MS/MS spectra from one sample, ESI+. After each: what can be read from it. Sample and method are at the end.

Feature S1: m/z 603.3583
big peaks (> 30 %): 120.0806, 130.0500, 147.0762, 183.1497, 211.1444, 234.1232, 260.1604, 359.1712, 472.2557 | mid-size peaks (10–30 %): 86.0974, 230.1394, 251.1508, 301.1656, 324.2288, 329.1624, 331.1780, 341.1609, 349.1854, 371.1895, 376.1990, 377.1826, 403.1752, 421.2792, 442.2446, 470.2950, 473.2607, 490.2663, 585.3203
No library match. No confident formula. Low-mass fragments fit 147.0762 C5H11N2O3+, 130.0500 C5H8NO3+, 120.0806 C8H10N+. Often a marker: 120.0806 (phenylalanine immonium); isomers are possible. Observed at 4.7 min.

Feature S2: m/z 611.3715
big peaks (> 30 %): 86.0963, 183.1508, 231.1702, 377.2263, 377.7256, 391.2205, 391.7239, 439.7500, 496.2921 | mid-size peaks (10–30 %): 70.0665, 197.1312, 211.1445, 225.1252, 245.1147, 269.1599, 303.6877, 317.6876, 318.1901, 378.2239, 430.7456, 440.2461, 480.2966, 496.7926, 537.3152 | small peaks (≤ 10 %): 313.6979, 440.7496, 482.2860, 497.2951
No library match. No confident formula. Low-mass fragments fit 86.0963 C5H12N+. Often a marker: 86.0963 (leucine or isoleucine immonium); isomers are possible. Observed at 4.6 min.

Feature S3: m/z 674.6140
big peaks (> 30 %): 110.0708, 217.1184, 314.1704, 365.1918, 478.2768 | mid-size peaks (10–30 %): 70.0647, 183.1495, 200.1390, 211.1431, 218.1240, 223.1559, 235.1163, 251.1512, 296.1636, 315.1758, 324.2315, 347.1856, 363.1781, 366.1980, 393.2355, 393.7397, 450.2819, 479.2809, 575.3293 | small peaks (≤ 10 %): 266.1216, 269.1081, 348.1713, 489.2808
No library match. No confident formula. Low-mass fragments fit 110.0708 C5H8N3+, 70.0647 C4H8N+. Often a marker: 110.0708 (histidine immonium); isomers are possible. Observed at 4.7 min.

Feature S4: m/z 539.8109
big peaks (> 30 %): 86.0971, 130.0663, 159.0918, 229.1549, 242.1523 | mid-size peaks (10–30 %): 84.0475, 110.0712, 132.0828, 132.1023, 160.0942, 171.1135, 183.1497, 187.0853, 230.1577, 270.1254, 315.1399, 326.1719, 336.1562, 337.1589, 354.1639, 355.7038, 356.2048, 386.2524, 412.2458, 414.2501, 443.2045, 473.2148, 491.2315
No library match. No confident formula. Low-mass fragments fit 171.1135 C8H15N2O2+, 159.0918 C10H11N2+, 132.1023 C6H14NO2+, 110.0712 C5H8N3+. Often a marker: 159.0918 (tryptophan immonium); isomers are possible. Observed at 4.6 min.

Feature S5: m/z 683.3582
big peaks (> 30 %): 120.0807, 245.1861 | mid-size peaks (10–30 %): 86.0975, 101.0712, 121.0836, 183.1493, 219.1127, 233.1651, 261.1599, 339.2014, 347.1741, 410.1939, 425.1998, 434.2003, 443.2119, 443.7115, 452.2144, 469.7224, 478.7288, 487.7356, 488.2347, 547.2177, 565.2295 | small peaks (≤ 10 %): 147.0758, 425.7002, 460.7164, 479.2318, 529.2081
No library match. No confident formula. Low-mass fragments fit 120.0807 C8H10N+, 101.0712 C4H9N2O+. Often a marker: 120.0807 (phenylalanine immonium); isomers are possible. Observed at 4.6 min.

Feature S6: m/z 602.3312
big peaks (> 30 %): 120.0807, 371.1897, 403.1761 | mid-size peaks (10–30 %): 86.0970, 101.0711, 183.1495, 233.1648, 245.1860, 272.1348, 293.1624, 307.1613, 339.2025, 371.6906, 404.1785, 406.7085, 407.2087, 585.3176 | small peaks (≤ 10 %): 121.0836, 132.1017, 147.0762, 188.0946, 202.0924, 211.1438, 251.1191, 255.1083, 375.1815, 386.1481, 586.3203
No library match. No confident formula. Low-mass fragments fit 147.0762 C5H11N2O3+, 132.1017 C6H14NO2+, 120.0807 C8H10N+, 101.0711 C4H9N2O+, 86.0970 C5H12N+. Often a marker: 120.0807 (phenylalanine immonium), 86.0970 (leucine or isoleucine immonium); isomers are possible. Observed at 4.7 min.

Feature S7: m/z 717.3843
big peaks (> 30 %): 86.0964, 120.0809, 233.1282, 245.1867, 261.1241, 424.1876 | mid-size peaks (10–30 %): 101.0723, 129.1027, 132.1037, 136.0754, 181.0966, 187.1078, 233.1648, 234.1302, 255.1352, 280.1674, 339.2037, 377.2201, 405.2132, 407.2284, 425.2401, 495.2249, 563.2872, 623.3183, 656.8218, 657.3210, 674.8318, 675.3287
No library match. No confident formula. Low-mass fragments fit 136.0754 C8H10NO+, 129.1027 C6H13N2O+, 120.0809 C8H10N+, 86.0964 C5H12N+. Often a marker: 136.0754 (tyrosine immonium), 120.0809 (phenylalanine immonium), 86.0964 (leucine or isoleucine immonium); isomers are possible. Observed at 4.5 min.

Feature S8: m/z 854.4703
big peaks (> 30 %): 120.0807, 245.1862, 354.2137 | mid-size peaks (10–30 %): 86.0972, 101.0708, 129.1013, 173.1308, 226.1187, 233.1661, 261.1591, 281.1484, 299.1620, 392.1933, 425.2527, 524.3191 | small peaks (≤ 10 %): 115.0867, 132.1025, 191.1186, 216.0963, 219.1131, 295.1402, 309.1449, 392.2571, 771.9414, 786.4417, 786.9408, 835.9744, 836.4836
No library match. No confident formula. Low-mass fragments fit 132.1025 C6H14NO2+, 120.0807 C8H10N+, 115.0867 C5H11N2O+, 101.0708 C4H9N2O+. Often a marker: 120.0807 (phenylalanine immonium); isomers are possible. Observed at 4.6 min.

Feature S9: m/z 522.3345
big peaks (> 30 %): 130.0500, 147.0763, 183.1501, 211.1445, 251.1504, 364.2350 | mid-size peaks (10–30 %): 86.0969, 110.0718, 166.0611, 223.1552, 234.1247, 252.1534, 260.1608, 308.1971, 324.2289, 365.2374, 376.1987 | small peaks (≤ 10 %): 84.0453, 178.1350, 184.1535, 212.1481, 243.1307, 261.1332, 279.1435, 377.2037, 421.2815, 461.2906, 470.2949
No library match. No confident formula. Low-mass fragments fit 147.0763 C5H11N2O3+, 130.0500 C5H8NO3+, 110.0718 C5H8N3+, 86.0969 C5H12N+. Observed at 4.7 min.

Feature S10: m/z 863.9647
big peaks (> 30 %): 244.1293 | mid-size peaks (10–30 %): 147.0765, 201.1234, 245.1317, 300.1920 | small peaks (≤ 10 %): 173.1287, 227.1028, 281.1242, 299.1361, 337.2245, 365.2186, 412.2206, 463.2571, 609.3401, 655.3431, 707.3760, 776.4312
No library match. No confident formula. Low-mass fragments fit 173.1287 C8H17N2O2+, 147.0765 C5H11N2O3+. Observed at 4.7 min.

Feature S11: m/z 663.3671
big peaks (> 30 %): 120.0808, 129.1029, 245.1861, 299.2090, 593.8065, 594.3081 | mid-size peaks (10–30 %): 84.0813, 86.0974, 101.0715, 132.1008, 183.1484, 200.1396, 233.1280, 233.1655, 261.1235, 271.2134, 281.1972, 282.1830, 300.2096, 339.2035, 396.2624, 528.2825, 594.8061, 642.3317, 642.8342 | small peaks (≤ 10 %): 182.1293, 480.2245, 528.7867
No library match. No confident formula. Low-mass fragments fit 129.1029 C6H13N2O+, 120.0808 C8H10N+, 101.0715 C4H9N2O+, 84.0813 C5H10N+. Often a marker: 120.0808 (phenylalanine immonium), 84.0813 (lysine or pipecolate immonium); isomers are possible. Observed at 4.6 min.

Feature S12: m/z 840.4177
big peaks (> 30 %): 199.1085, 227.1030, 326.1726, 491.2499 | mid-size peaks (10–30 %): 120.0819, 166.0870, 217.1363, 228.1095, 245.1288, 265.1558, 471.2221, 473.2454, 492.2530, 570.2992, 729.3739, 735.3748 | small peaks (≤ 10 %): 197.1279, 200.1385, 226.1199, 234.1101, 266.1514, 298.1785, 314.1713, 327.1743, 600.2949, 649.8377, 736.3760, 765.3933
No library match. No confident formula. Low-mass fragments fit 166.0870 C9H12NO2+. Observed at 4.8 min.

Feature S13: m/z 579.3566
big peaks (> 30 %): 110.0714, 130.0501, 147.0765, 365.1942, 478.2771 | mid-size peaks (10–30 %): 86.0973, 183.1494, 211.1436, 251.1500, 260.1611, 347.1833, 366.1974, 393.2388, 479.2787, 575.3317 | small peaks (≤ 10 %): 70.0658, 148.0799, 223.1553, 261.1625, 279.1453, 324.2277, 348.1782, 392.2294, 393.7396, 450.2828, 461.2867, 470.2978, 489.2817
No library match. No confident formula. Low-mass fragments fit 147.0765 C5H11N2O3+, 130.0501 C5H8NO3+, 110.0714 C5H8N3+. Often a marker: 110.0714 (histidine immonium); isomers are possible. Observed at 4.7 min.

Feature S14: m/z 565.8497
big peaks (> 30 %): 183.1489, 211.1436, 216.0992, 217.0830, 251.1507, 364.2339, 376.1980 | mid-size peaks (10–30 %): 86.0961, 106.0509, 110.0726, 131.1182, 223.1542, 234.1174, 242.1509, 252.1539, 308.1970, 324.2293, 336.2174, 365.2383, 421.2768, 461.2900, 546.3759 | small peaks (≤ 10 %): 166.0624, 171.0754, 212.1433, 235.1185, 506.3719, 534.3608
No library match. No confident formula. Low-mass fragments fit 131.1182 C6H15N2O+, 86.0961 C5H12N+. Often a marker: 86.0961 (leucine or isoleucine immonium); isomers are possible. Observed at 4.7 min.

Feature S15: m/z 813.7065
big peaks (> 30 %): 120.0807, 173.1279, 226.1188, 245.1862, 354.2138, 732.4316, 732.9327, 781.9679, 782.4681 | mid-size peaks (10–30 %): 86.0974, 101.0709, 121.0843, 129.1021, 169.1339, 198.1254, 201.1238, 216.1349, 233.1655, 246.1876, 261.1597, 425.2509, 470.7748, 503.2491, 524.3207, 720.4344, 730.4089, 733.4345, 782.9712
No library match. No confident formula. Low-mass fragments fit 169.1339 C9H17N2O+, 129.1021 C6H13N2O+, 120.0807 C8H10N+, 101.0709 C4H9N2O+. Often a marker: 120.0807 (phenylalanine immonium); isomers are possible. Observed at 4.6 min.

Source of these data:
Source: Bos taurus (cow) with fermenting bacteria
Acquired on: maXis
Brand: Sun Valley Dairy
Extract: ethanol-water (19:1)
Method: C18 reverse phase, positive ESI, maXis Impact
Material: yogurt
Project: Sytem wide MS class 2018 Food group 4 milk yogurt
